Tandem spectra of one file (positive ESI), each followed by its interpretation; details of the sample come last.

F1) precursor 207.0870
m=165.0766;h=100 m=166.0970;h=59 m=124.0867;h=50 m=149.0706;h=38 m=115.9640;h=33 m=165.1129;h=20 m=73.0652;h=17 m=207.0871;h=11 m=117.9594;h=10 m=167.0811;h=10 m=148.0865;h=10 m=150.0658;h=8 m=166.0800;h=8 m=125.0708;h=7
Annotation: Losses from the precursor: C2H2O to 165.0766. Small ions: 148.0865 C8H10N3+, 125.0708 C6H9N2O+, 124.0867 C6H10N3+. Formula: undetermined. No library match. RT 493 s.

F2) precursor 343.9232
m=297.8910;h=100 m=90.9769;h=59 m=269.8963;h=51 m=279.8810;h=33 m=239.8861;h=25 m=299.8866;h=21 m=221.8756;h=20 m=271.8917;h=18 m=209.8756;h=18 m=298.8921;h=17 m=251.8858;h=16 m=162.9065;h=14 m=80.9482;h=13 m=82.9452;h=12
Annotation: Reads as inorganic or metal-containing ion. Estimated probability 0.80. RT 494 s.

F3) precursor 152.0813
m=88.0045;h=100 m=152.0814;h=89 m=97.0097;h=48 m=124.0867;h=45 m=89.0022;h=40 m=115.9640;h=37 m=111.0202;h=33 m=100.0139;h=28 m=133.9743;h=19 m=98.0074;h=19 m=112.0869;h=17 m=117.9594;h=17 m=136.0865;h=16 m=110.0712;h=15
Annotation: Ion formula C7H10N3O+; adduct and structure open. RT 496 s.

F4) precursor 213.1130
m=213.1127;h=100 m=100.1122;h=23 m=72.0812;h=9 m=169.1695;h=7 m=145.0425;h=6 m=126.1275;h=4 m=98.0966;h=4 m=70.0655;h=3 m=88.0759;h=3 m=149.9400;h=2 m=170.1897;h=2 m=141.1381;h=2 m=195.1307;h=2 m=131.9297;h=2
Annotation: Ion formula probably C12H13N4+. Another ion of the same compound would help confirm this. RT 495 s.

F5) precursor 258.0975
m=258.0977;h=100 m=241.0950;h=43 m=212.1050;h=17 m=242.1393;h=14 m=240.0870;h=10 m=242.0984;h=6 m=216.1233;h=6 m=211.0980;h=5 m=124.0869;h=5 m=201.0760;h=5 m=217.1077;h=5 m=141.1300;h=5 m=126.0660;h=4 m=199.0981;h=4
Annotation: Ion C12H12N5O2+, likely [M+H]+ of C12H11N5O2; structure open. RT 493 s.

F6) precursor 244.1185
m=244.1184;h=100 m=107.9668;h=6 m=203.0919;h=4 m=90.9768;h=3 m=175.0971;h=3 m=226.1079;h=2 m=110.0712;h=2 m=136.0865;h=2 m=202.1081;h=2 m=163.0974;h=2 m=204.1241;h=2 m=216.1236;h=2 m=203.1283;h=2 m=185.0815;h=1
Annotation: Losses from the precursor: H2O to 226.1079, CO to 216.1236, C2H2O to 202.1081. Small ions: 163.0974 C8H11N4+, 136.0865 C7H10N3+, 110.0712 C5H8N3+. Possible markers: 110.0712 (histidine immonium). Formula: undetermined. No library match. RT 497 s.

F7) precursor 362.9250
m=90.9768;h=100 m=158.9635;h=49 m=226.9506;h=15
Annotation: Reads as salt cluster ion (C5H5O10Na6+). Estimated probability 0.94. RT 497 s.

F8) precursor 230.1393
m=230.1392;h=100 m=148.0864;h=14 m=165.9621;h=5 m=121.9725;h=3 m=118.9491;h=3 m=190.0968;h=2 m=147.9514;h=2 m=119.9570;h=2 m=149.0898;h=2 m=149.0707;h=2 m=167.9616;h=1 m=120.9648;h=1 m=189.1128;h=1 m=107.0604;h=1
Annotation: Ion formula C12H16N5+; adduct and structure open. This scan alone may not settle the call. RT 494 s.

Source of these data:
Sample origin: Homo sapiens
Instrument: Q Exactive
Study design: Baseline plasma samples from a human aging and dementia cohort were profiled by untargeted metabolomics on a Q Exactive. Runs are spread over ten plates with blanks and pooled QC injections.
Sample: material: blood plasma
Dataset: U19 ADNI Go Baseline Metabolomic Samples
